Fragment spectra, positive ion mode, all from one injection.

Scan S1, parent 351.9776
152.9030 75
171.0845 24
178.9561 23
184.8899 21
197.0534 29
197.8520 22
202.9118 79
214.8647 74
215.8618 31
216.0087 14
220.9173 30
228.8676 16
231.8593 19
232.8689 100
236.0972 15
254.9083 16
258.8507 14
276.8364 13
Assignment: Likely inorganic or metal-containing ion. (p = 0.65). Retention 311 s.

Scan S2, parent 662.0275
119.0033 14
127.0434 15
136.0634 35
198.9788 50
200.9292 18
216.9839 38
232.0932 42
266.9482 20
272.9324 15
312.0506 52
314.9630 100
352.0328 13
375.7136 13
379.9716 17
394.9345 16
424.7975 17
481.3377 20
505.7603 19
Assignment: Ion formula probably C15H24N5NaO17P3+. Class: Purine nucleotides. (p = 0.64). Retention 323 s.
Ranked candidates for C15H24N5O17P3 [M+Na]+: ADP-ribose 1''-phosphate, Nc1ncnc2c1ncn2C1OC(COP(=O)(O)OP(=O)(O)OCC2OC(OP(=O)(O)O)C(O)C2O)C(O)C1O (13%); ADP-ribose 2'-phosphate, Nc1ncnc2c1ncn2C1OC(COP(=O)(O)OP(=O)(O)OC2OC(CO)C(O)C2O)C(O)C1OP(=O)(O)O (11%); Nc1ncnc2c1ncn2C1OC(COP(=O)(O)OP(=O)(O)OCC2OC(O)C(O)C2O)C(O)C1OP(=O)(O)O (9%); Nc1ncnc2c1ncn2C1OC(COP(=O)(O)OP(=O)(O)OCC(O)C(O)C(O)C=O)C(O)C1OP(=O)(O)O (6%); not listed (61%)

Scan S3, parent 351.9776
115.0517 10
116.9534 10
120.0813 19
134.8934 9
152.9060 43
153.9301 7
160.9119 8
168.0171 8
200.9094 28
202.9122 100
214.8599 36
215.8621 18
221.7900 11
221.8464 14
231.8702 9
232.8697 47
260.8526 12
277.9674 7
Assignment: Likely inorganic or metal-containing ion. (p = 0.65). Retention 329 s.

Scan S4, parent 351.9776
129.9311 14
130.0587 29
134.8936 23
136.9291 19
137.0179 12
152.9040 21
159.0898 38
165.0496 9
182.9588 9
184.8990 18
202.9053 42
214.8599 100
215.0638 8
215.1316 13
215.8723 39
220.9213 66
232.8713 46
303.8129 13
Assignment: Likely inorganic or metal-containing ion. (p = 0.65). Retention 332 s.

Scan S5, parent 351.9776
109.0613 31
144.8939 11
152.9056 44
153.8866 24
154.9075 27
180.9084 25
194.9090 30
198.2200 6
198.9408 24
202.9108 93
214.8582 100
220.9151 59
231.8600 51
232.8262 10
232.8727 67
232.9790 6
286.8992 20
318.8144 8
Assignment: Likely inorganic or metal-containing ion. (p = 0.65). Retention 344 s.

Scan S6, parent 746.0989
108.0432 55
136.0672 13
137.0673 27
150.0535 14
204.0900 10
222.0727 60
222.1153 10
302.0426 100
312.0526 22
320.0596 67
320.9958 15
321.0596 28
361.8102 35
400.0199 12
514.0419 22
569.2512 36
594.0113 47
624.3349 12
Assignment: Ion formula probably C21H31N7O17P3+. (p = 0.66). Retention 353 s.

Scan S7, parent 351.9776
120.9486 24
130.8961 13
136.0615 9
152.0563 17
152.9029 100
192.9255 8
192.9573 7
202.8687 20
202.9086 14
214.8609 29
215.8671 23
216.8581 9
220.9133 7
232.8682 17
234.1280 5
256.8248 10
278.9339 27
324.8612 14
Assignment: Likely inorganic or metal-containing ion. (p = 0.65). Retention 356 s.

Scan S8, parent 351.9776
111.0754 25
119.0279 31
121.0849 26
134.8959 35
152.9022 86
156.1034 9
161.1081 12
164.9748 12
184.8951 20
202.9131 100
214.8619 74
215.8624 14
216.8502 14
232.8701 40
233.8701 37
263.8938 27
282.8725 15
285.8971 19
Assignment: Likely inorganic or metal-containing ion. (p = 0.65). Retention 359 s.

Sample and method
Mass spectrometer: 6530 QTOF
Run type: blank
Title: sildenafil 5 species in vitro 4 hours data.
Keywords: sildeanfil, meatoblism, 5 speicis
Accession: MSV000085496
